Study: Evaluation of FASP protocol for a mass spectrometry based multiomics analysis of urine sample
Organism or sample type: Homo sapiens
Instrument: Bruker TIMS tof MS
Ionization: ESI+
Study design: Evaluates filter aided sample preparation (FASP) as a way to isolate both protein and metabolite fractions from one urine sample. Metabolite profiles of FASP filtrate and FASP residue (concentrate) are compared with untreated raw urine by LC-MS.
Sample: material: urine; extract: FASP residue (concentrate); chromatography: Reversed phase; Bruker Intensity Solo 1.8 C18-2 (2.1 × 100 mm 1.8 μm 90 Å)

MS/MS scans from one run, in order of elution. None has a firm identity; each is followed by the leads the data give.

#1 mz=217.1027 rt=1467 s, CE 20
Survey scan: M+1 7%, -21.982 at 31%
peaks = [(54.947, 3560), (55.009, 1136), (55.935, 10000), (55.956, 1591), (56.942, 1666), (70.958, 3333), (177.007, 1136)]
Likely inorganic or metal-containing ion. A better scan would help confirm this.

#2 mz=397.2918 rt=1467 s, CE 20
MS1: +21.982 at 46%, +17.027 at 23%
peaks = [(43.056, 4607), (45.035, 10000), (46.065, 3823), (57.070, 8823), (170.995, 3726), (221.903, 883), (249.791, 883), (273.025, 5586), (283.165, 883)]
By mass alone: 57.070 C4H9+, 46.065 C2H8N+.

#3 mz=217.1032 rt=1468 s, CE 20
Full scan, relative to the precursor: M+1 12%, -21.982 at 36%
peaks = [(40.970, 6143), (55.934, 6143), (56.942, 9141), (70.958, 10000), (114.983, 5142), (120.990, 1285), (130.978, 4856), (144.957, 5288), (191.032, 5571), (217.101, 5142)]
Likely inorganic or metal-containing ion.

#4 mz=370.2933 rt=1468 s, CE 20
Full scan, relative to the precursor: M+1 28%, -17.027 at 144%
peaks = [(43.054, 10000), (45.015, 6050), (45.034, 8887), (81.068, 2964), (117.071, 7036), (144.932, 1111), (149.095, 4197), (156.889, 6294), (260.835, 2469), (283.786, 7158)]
Ion formula probably C21H40NO4+.

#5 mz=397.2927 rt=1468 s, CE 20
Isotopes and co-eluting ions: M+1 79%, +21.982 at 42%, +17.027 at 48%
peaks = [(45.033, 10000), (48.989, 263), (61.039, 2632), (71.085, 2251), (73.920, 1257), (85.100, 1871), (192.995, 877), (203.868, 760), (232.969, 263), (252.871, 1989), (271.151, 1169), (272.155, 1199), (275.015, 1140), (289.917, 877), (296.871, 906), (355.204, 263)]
By mass alone: 71.085 C5H11+, 45.033 C2H5O+.

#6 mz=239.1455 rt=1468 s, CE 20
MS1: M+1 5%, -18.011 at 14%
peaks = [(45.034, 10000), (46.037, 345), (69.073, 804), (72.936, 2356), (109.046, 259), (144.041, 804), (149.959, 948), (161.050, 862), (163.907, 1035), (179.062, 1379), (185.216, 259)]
Ranked ion formulas (unconfirmed): C14H23OS+ 0.09. By mass alone: 45.034 C2H5O+.

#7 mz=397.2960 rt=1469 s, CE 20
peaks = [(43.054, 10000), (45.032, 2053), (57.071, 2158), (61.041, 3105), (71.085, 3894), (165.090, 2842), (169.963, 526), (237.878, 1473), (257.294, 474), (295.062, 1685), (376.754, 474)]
By mass alone: 71.085 C5H11+, 43.054 C3H7+.

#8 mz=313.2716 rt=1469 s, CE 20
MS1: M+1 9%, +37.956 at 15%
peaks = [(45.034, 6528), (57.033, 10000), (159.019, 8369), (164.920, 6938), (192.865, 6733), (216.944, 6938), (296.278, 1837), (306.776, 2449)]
By mass alone: 57.033 C3H5O+, 45.034 C2H5O+.

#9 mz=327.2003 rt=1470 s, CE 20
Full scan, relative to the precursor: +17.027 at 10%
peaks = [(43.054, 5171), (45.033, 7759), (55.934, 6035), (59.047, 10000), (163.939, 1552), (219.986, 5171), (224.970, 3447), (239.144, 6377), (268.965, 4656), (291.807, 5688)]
By mass alone: 45.033 C2H5O+, 43.054 C3H7+.

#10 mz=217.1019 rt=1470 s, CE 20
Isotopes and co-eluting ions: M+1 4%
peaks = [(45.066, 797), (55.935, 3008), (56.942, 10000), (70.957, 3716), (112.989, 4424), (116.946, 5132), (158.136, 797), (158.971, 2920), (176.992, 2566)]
Likely inorganic or metal-containing ion. A better scan would help confirm this.

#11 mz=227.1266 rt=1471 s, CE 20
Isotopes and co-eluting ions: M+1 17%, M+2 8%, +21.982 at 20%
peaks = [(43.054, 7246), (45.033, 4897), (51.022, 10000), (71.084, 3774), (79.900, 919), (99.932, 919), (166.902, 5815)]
Ion formula probably C12H19O4+. A better scan would help confirm this.

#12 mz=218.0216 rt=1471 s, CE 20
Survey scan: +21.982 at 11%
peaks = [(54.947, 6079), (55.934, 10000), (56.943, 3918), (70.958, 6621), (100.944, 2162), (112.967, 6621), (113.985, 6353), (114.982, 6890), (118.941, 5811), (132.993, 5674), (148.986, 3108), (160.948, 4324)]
Likely inorganic or metal-containing ion.

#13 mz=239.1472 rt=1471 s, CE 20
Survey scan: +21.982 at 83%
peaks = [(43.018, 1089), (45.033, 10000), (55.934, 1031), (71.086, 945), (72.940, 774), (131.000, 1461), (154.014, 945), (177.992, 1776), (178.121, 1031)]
Likely formula C10H22O6 ([M+H]+, ion C10H23O6+). A better scan would help confirm this.
Candidates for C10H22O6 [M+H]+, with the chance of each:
  pentaethylene glycol, OCCOCCOCCOCCOCCO (0.46)
  not listed (0.54)

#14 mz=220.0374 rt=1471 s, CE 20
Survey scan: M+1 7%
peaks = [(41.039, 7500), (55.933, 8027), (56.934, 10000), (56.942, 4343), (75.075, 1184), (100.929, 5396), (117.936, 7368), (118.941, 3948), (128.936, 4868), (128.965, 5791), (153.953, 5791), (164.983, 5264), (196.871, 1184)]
Likely inorganic or metal-containing ion.

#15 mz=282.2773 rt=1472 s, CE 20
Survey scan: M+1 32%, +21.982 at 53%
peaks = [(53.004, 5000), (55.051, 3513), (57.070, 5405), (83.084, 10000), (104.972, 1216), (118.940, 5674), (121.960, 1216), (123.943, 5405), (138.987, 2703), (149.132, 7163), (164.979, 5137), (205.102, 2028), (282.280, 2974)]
Ion formula probably C18H36NO+. A better scan would help confirm this. Much of the strong signal is not assigned to this ion.

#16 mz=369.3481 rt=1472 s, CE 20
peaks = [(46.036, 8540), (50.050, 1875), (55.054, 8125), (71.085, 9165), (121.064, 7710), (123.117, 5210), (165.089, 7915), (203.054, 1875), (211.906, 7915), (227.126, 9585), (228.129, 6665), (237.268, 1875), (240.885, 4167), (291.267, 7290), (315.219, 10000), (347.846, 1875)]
By mass alone: 121.064 C8H9O+, 71.085 C5H11+, 55.054 C4H7+.
